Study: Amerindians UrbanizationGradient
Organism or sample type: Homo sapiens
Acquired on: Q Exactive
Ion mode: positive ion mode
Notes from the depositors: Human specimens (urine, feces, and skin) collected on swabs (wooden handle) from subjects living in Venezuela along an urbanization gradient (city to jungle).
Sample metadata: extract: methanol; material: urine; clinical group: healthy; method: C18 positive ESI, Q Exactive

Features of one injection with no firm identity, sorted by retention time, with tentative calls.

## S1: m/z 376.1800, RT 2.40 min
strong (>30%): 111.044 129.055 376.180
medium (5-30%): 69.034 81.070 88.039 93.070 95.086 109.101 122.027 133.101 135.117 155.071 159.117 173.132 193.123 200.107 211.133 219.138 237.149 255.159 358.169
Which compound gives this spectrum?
Tentative composition C17H30NO6S+. Confidence 0.71.
Peak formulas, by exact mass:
- 376.180 C17H30NO6S+ precursor
- 358.169 C17H28NO5S+
- 255.159 C14H23O4+
- 237.149 C14H21O3+
- 219.138 C14H19O2+
- 211.133 C12H19O3+
- 200.107 C13H14NO+
- 193.123 C12H17O2+
- 173.132 C13H17+
- 159.117 C12H15+
- 155.071 C8H11O3+
- 135.117 C10H15+
- 133.101 C10H13+
- 129.055 C6H9O3+
- 122.027 C3H8NO2S+
- 111.044 C6H7O2+
- 109.101 C8H13+
- 95.086 C7H11+
- 93.070 C7H9+
- 88.039 C3H6NO2+
- 81.070 C6H9+
- 69.034 C4H5O+

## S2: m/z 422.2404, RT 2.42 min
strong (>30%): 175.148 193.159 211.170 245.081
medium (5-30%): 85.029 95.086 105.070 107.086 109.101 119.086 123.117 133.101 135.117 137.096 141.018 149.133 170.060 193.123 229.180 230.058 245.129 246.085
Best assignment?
Tentative composition C19H36NO9+. Another ion of the same compound would help confirm this. Confidence 0.69.
Peak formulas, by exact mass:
- 229.180 C13H25O3+
- 211.170 C13H23O2+
- 193.159 C13H21O+
- 193.123 C12H17O2+
- 175.148 C13H19+
- 170.060 C11H8NO+
- 149.133 C11H17+
- 141.018 C6H5O4+
- 137.096 C9H13O+
- 135.117 C10H15+
- 133.101 C10H13+
- 123.117 C9H15+
- 119.086 C9H11+
- 109.101 C8H13+
- 107.086 C8H11+
- 105.070 C8H9+
- 95.086 C7H11+
- 85.029 C4H5O2+

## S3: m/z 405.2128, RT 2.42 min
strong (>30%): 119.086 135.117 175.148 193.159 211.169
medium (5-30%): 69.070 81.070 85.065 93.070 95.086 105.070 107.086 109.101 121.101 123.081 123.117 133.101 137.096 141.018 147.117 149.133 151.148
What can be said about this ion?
Ion C19H33O9+, likely [M+H]+ of C19H32O9; structure open. Another ion of the same compound would help confirm this. Confidence 0.74.
Peak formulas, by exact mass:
- 211.169 C13H23O2+
- 193.159 C13H21O+
- 175.148 C13H19+
- 151.148 C11H19+
- 149.133 C11H17+
- 147.117 C11H15+
- 141.018 C6H5O4+
- 137.096 C9H13O+
- 135.117 C10H15+
- 133.101 C10H13+
- 123.117 C9H15+
- 123.081 C8H11O+
- 121.101 C9H13+
- 119.086 C9H11+
- 109.101 C8H13+
- 107.086 C8H11+
- 105.070 C8H9+
- 95.086 C7H11+
- 93.070 C7H9+
- 85.065 C5H9O+
- 81.070 C6H9+
- 69.070 C5H9+

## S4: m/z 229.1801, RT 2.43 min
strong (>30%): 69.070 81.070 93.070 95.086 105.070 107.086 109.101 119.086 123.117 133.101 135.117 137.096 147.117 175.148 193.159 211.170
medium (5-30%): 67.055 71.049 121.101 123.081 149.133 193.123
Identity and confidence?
Precursor loses H2O to 211.170, 2 H2O to 193.159, 3 H2O to 175.148. Low-mass fragments fit 123.117 C9H15+, 109.101 C8H13+, 95.086 C7H11+, 81.070 C6H9+, 69.070 C5H9+, 67.055 C5H7+.

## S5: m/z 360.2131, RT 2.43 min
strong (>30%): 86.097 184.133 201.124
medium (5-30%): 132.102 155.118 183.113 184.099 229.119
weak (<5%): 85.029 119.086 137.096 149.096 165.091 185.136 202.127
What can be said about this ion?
[M+H]+ of C16H29N3O6; a weak lead is Asp-Ile-Ile, CCC(C)C(NC(=O)C(NC(=O)C(N)CC(=O)O)C(C)CC)C(=O)O or something close to it. Confidence 0.51.
Peak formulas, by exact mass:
- 229.119 C10H17N2O4+
- 201.124 C9H17N2O3+
- 184.133 C10H18NO2+
- 183.113 C9H15N2O2+
- 165.091 C10H13O2+
- 155.118 C8H15N2O+
- 137.096 C9H13O+
- 132.102 C6H14NO2+
- 86.097 C5H12N+

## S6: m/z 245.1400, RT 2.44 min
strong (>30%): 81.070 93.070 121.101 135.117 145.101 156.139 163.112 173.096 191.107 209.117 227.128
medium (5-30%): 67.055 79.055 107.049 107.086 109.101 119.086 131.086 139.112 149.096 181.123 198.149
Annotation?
Low-mass fragments fit 135.117 C10H15+, 121.101 C9H13+, 109.101 C8H13+, 107.086 C8H11+, 93.070 C7H9+, 81.070 C6H9+, 79.055 C6H7+, 67.055 C5H7+.

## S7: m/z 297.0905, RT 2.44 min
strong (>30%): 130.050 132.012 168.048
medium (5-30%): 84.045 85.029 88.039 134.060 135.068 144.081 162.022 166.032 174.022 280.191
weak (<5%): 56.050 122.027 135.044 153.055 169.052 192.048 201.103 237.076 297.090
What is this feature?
Precursor loses C5H7NO3 to 168.048. Candidate ion formulas, none certain: C13H17N2O4S+ 0.66. If right, neutral C13H16N2O4S, [M+H]+. If C13H17N2O4S+: fragment formulas: 174.022 C6H8NO3S+, 168.048 C8H10NOS+, 166.032 C8H8NOS+, 162.022 C5H8NO3S+, 144.081 C10H10N+, 135.044 C8H7O2+, 134.060 C8H8NO+, 132.012 C4H6NO2S+, 130.050 C5H8NO3+, 88.039 C3H6NO2+, 85.029 C4H5O2+, 84.045 C4H6NO+.

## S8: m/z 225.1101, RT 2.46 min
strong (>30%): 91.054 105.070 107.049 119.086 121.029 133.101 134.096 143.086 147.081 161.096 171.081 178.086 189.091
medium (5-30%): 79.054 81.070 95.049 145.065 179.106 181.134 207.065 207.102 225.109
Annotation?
Ion formula C10H18NaO4+; adduct and structure open. Another ion of the same compound would help confirm this.

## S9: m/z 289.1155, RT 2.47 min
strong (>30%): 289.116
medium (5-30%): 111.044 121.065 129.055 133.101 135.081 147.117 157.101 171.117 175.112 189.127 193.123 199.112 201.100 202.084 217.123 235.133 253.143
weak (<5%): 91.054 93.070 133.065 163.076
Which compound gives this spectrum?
Tentative composition C13H18N2NaO4+. Another ion of the same compound would help confirm this. Confidence 0.77.
Peak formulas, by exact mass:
- 289.116 C13H18N2NaO4+ precursor
- 202.084 C10H13NNaO2+
- 201.100 C10H14N2NaO+
- 193.123 C12H17O2+
- 175.112 C12H15O+
- 163.076 C10H11O2+
- 157.101 C12H13+
- 147.117 C11H15+
- 135.081 C9H11O+
- 133.101 C10H13+
- 133.065 C9H9O+
- 129.055 C6H9O3+
- 121.065 C8H9O+
- 111.044 C6H7O2+
- 93.070 C7H9+
- 91.054 C7H7+

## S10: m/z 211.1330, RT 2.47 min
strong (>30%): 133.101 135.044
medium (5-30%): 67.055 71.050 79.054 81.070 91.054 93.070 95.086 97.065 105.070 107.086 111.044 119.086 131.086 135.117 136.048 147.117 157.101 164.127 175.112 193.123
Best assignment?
Ion C12H19O3+, likely [M+H]+ of C12H18O3; structure open. Confidence 0.78.
Peak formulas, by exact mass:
- 193.123 C12H17O2+
- 175.112 C12H15O+
- 157.101 C12H13+
- 147.117 C11H15+
- 135.117 C10H15+
- 133.101 C10H13+
- 131.086 C10H11+
- 119.086 C9H11+
- 111.044 C6H7O2+
- 107.086 C8H11+
- 105.070 C8H9+
- 97.065 C6H9O+
- 95.086 C7H11+
- 93.070 C7H9+
- 91.054 C7H7+
- 81.070 C6H9+
- 79.054 C6H7+
- 71.050 C4H7O+
- 67.055 C5H7+
Candidates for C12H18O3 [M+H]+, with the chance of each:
- Jasmonic acid, CCC=CCC1C(=O)CCC1CC(=O)O: 0.10
- other: 0.90

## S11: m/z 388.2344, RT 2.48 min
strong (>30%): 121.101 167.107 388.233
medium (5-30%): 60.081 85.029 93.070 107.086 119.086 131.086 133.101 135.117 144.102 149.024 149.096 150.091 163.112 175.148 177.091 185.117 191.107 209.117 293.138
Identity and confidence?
Tentatively the lipid CAR 12:2;O3 (C19H33NO7, [M+H]+). Confidence 0.58.
Peak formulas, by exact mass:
- 388.233 C19H34NO7+ precursor
- 293.138 C16H21O5+
- 209.117 C12H17O3+
- 191.107 C12H15O2+
- 185.117 C10H17O3+
- 177.091 C11H13O2+
- 175.148 C13H19+
- 167.107 C10H15O2+
- 163.112 C11H15O+
- 150.091 C9H12NO+
- 149.096 C10H13O+
- 149.024 C8H5O3+
- 144.102 C7H14NO2+
- 135.117 C10H15+
- 133.101 C10H13+
- 131.086 C10H11+
- 121.101 C9H13+
- 119.086 C9H11+
- 107.086 C8H11+
- 93.070 C7H9+
- 85.029 C4H5O2+
- 60.081 C3H10N+

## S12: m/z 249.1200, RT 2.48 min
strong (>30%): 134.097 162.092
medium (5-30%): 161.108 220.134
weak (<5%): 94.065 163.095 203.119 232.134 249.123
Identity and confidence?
Low-mass fragments fit 134.097 C9H12N+.

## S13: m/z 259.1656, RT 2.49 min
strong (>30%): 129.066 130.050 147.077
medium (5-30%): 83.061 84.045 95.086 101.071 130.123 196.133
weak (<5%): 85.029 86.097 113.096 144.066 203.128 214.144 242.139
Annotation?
[M+H]+ of C12H22N2O4; a weak lead is 4-methylhexanoylglutamine, CCC(C)CCC(=O)NC(CCC(N)=O)C(=O)O or something close to it. Likely class: Carboxylic acids and derivatives. Confidence 0.52.
Peak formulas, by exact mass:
- 242.139 C12H20NO4+
- 203.128 C10H19O4+
- 196.133 C11H18NO2+
- 147.077 C5H11N2O3+
- 144.066 C6H10NO3+
- 130.123 C7H16NO+
- 130.050 C5H8NO3+
- 129.066 C5H9N2O2+
- 101.071 C4H9N2O+
- 95.086 C7H11+
- 86.097 C5H12N+
- 85.029 C4H5O2+
- 84.045 C4H6NO+
- 83.061 C4H7N2+
Candidates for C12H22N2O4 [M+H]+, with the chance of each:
- Gln-C7:0, CCCCCCC(=O)NC(CCC(N)=O)C(=O)O: 0.30
- 4-methylhexanoylglutamine, CCC(C)CCC(=O)NC(CCC(N)=O)C(=O)O: 0.14
- CC(C)CCCC(=O)NC(CCC(N)=O)C(=O)O (in silico): 0.04
- other: 0.52

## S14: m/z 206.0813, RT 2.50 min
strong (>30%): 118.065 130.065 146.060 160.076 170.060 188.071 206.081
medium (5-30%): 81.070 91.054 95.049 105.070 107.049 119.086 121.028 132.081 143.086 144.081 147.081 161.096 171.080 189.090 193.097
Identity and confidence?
[M+H]+ of C11H11NO3, probably Indolelactic acid, O=C(O)C(O)Cc1c[nH]c2ccccc12. Likely class: Indoles and derivatives. Confidence 0.87.
Peak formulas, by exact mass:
- 206.081 C11H12NO3+ precursor
- 188.071 C11H10NO2+
- 170.060 C11H8NO+
- 160.076 C10H10NO+
- 147.081 C10H11O+
- 146.060 C9H8NO+
- 144.081 C10H10N+
- 132.081 C9H10N+ (piece *Cc1c[nH]c2ccccc12)
- 130.065 C9H8N+ indolylmethyl (quinolinium)
- 121.028 C7H5O2+
- 119.086 C9H11+
- 118.065 C8H8N+ (piece *c1c[nH]c2ccccc12)
- 107.049 C7H7O+
- 105.070 C8H9+
- 95.049 C6H7O+
- 91.054 C7H7+
- 81.070 C6H9+
Candidates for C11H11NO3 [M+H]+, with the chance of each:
- Indolelactic acid, O=C(O)C(O)Cc1c[nH]c2ccccc12: 0.87
- other: 0.13

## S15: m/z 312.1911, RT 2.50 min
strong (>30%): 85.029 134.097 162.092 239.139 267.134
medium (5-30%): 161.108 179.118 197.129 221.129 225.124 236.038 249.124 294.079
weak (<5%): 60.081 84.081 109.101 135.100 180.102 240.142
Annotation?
Tentative composition C15H26N3O4+. A better scan would help confirm this. Confidence 0.64.
Peak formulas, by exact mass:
- 267.134 C13H19N2O4+
- 249.124 C13H17N2O3+
- 239.139 C12H19N2O3+
- 225.124 C11H17N2O3+
- 221.129 C12H17N2O2+
- 197.129 C10H17N2O2+
- 179.118 C10H15N2O+
- 162.092 C10H12NO+
- 161.108 C10H13N2+
- 134.097 C9H12N+
- 85.029 C4H5O2+
- 60.081 C3H10N+

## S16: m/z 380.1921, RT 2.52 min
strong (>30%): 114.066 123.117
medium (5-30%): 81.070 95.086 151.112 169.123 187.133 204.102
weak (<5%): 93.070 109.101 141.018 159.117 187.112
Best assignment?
Ion formula C16H30NO9+; adduct and structure open. A better scan would help confirm this.

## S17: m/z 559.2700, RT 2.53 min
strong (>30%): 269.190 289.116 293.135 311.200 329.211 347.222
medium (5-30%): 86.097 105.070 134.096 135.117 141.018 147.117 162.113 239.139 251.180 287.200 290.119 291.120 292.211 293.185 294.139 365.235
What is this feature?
Low-mass fragments fit 147.117 C11H15+, 135.117 C10H15+, 134.096 C9H12N+, 105.070 C8H9+, 86.097 C5H12N+.

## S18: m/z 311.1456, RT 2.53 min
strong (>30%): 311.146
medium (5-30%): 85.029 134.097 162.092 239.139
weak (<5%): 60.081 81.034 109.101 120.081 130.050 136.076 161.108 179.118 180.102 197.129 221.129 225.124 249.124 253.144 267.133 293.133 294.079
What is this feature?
Low-mass fragments fit 130.050 C5H8NO3+, 109.101 C8H13+, 85.029 C4H5O2+, 60.081 C3H10N+. Commonly read as 85.029 (the acylcarnitine marker), though other structures fit.

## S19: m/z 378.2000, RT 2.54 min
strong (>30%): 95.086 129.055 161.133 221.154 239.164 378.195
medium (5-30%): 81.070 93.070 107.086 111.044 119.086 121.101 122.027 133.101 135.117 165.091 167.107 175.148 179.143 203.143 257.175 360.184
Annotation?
Low-mass fragments fit 161.133 C12H17+, 135.117 C10H15+, 133.101 C10H13+, 121.101 C9H13+, 119.086 C9H11+, 107.086 C8H11+, 95.086 C7H11+, 93.070 C7H9+, 81.070 C6H9+.

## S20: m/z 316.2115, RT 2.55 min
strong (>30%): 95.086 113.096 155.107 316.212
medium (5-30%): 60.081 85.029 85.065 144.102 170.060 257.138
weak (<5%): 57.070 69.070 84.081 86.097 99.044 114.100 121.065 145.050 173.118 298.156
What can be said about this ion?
Ion C16H30NO5+, likely [M+H]+ of C16H29NO5; structure open. A better scan would help confirm this. Confidence 0.83.
Peak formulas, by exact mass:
- 316.212 C16H30NO5+ precursor
- 257.138 C13H21O5+
- 173.118 C9H17O3+
- 155.107 C9H15O2+
- 144.102 C7H14NO2+
- 113.096 C7H13O+
- 99.044 C5H7O2+
- 95.086 C7H11+
- 86.097 C5H12N+
- 85.065 C5H9O+
- 85.029 C4H5O2+
- 69.070 C5H9+
- 60.081 C3H10N+

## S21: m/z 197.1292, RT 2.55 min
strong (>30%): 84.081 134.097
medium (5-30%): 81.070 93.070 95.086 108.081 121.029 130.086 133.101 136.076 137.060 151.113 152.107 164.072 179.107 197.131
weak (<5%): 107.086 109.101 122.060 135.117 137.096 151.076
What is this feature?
Ion C10H17N2O2+, likely [M+H]+ of C10H16N2O2; structure open. Likely class: Carboxylic acids and derivatives. Confidence 0.88.
Peak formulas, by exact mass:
- 197.131 C10H17N2O2+ precursor
- 152.107 C9H14NO+
- 151.076 C9H11O2+
- 137.096 C9H13O+
- 137.060 C8H9O2+
- 136.076 C8H10NO+
- 134.097 C9H12N+
- 130.086 C6H12NO2+
- 122.060 C7H8NO+
- 109.101 C8H13+
- 108.081 C7H10N+
- 107.086 C8H11+
- 95.086 C7H11+
- 93.070 C7H9+
- 84.081 C5H10N+
- 81.070 C6H9+
Candidates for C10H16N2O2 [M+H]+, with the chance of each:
- alpha-Amino-1H-pyrrole-1-hexanoic acid, NC(CCCCn1cccc1)C(=O)O: 0.34
- Amyclenomycin, NC1C=CC(CCC(N)C(=O)O)C=C1: 0.03
- other: 0.63

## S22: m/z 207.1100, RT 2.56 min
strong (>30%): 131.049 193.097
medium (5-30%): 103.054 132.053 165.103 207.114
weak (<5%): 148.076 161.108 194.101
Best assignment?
Tentative composition C9H16N2NaO2+. Another ion of the same compound would help confirm this. Much of the strong signal is not assigned to this ion.
